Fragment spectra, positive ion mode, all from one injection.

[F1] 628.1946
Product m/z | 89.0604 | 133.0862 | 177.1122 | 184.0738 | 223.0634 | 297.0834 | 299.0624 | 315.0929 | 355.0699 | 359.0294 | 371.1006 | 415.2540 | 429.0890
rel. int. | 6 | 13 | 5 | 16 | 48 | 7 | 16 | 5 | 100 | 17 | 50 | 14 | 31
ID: Likely siloxane background ion. Estimated probability 0.95. Retention time: 14.3 min.

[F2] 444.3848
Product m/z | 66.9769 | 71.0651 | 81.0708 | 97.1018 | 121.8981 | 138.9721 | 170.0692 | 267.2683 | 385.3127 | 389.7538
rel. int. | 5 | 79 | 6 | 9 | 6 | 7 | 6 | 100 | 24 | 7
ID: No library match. No confident formula. Neutral losses: C3H9N to 385.3127. Low-mass fragments fit 97.1018 C7H13+. Retention time: 14.3 min.

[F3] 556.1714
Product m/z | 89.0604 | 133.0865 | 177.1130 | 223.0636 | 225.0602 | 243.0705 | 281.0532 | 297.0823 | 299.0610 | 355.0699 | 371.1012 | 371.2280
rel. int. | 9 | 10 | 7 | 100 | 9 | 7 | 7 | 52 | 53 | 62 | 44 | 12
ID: Likely siloxane background ion. Estimated probability 0.95. Retention time: 14.3 min.

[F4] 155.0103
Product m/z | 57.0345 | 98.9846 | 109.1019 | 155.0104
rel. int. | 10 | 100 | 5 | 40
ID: Ion formula C3H8O5P+; adduct and structure open. This scan alone may not settle the call. Estimated probability 0.97. Retention time: 14.3 min.
Candidates for C3H9O6P [M+H-H2O]+, with the chance of each: Glycerol 3-phosphate, O=P(O)(O)OCC(O)CO, p=0.30 | none of these, p=0.70
Peaks: m/z 155.0104 C3H8O5P+ (precursor) | m/z 98.9846 H4O4P+ loss of C3H4O

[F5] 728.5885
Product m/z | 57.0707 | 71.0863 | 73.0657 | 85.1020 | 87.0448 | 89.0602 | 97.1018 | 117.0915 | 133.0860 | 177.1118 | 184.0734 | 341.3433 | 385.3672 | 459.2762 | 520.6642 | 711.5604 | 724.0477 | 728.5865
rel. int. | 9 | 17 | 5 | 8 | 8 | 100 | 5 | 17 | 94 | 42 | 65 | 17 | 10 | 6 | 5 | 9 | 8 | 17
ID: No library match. No confident formula. Low-mass fragments fit 133.0860 C6H13O3+, 117.0915 C6H13O2+, 97.1018 C7H13+, 89.0602 C4H9O2+, 87.0448 C4H7O2+. Retention time: 14.4 min.

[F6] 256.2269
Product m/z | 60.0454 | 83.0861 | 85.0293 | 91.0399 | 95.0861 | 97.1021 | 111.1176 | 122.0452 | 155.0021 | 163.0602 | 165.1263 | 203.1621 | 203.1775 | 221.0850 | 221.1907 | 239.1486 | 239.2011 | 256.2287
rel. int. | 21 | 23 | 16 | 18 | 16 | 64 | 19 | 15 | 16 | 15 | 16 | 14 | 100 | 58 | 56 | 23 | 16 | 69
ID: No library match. No confident formula. Neutral losses: NH3 to 239.2011, H2O + NH3 to 221.1907. Low-mass fragments fit 95.0861 C7H11+, 83.0861 C6H11+. Retention time: 14.4 min.

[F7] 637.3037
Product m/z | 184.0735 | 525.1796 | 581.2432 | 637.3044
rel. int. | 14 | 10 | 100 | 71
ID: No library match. Candidate ion formulas, none certain: C33H49O10S+ 0.20. Neutral losses: C4H8 to 581.2432. Retention time: 14.5 min.

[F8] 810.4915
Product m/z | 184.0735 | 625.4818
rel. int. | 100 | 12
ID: A weak lead: PS 37:6;O, C43H72NO11P, [M+H]+. Estimated probability 0.59. Retention time: 14.6 min.

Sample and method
Species: Mus musculus
Mass spectrometer: Q Exactive
Preparation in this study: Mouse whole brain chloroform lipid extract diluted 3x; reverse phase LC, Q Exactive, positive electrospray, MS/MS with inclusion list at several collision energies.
Study design: LC-MS/MS data from mouse whole brain lipid extracts and lipid standard mixes were acquired to support FDR-controlled metabolite annotation for imaging mass spectrometry. The runs differ mainly in collision energy and sample type (brain extract vs standard mix).
Material: whole brain
Extract: chloroform lipid extract, 3x diluted
Genotype: wild type
Data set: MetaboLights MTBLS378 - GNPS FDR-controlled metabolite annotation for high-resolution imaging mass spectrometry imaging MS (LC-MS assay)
